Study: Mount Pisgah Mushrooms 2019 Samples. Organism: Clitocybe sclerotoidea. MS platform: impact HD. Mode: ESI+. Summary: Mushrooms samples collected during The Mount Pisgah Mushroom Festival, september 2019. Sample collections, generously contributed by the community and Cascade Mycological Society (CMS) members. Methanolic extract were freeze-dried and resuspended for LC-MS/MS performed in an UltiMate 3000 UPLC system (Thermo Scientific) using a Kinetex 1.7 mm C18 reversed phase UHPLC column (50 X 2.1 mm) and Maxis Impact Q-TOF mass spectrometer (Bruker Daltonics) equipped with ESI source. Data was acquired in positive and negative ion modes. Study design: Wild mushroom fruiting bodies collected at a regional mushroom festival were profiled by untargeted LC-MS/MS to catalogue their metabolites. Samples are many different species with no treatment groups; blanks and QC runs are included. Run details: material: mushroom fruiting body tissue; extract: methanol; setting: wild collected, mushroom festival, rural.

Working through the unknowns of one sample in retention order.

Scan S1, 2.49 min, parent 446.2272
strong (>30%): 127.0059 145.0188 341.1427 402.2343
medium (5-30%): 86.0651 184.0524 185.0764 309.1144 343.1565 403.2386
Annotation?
Ion formula probably C21H33N3NaO6+. Some main peaks are unassigned, so the spectrum may be mixed.

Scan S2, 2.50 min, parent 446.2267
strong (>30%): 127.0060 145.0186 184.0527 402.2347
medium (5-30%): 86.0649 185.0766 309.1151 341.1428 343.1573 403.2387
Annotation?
Ion formula probably C21H33N3NaO6+. Some main peaks are unassigned, so the spectrum may be mixed.

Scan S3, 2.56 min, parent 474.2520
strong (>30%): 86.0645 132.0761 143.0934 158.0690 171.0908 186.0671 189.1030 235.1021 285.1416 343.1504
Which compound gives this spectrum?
Small ions: 171.0908 C11H11N2+. Formula: undetermined. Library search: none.

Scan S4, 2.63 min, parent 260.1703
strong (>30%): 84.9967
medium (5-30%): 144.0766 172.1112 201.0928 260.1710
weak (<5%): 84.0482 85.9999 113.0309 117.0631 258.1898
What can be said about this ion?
Small ions: 144.0766 C5H10N3O2+. Formula: undetermined. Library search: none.

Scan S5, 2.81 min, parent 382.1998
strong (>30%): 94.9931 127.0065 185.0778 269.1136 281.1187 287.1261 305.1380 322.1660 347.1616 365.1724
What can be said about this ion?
Mass differences fit NH3 to 365.1724, H2O + NH3 to 347.1616. Formula: undetermined. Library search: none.

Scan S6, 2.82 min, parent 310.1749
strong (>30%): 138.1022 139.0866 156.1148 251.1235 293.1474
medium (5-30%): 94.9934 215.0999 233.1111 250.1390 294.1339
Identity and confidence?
Mass differences fit NH3 to 293.1474. Small ions: 138.1022 C7H12N3+. Ranked ion formulas (unconfirmed): C13H25N3NaO4+ (score 0.09, explains 55%). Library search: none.

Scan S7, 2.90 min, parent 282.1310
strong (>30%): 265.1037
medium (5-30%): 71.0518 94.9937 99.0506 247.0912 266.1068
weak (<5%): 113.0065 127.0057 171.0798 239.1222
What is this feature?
Mass differences fit NH3 to 265.1037. Ranked ion formulas (unconfirmed): C15H18F2NO2+ (score 0.20, explains 47%); C18H20NS+ (score 0.15, explains 24%). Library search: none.

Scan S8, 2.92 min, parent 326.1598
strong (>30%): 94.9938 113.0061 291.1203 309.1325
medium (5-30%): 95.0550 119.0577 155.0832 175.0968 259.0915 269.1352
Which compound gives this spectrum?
Ion C16H24NO6+, likely [M+NH4]+ of C16H20O6; structure open. Some main peaks are unassigned, so the spectrum may be mixed.

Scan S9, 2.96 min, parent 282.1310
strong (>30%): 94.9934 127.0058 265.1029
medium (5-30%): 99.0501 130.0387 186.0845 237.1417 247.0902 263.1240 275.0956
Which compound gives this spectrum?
Mass differences fit NH3 to 265.1029. Formula: undetermined. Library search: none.

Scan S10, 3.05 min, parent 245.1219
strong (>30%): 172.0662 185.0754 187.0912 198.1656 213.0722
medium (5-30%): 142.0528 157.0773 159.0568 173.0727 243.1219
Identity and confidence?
Formula: undetermined. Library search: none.

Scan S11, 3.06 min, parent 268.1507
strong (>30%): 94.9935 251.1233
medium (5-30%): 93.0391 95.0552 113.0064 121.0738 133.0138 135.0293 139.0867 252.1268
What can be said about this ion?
Mass differences fit NH3 to 251.1233. Formula: undetermined. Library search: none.

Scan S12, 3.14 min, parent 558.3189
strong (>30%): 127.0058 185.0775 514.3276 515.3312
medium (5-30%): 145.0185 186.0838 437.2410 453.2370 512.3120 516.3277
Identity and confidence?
Mass differences fit CO2 to 514.3276, CH2O2 to 512.3120. Formula: undetermined. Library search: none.

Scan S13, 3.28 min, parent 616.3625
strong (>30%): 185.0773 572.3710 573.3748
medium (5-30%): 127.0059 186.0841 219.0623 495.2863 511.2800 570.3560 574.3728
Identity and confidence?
Mass differences fit CO2 to 572.3710, CH2O2 to 570.3560. Formula: undetermined. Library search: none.

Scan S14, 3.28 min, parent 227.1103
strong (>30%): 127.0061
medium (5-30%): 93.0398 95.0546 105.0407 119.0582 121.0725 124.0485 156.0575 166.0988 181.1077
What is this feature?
Formula: undetermined. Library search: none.

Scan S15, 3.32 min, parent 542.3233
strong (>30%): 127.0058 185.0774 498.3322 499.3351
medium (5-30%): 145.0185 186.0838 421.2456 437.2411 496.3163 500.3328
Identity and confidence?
Mass differences fit CO2 to 498.3322, CH2O2 to 496.3163. Formula: undetermined. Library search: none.
